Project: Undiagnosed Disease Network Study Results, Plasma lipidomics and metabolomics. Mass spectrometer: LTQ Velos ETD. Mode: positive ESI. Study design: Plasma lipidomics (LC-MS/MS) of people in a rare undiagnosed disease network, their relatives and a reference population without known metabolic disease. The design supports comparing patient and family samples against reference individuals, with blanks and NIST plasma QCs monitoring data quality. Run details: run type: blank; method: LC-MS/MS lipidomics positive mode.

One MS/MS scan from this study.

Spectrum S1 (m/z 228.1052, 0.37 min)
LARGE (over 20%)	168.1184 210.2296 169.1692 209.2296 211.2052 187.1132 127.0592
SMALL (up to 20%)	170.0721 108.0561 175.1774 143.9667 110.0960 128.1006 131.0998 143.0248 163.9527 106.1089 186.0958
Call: Small ions: 110.0960 C7H12N+.
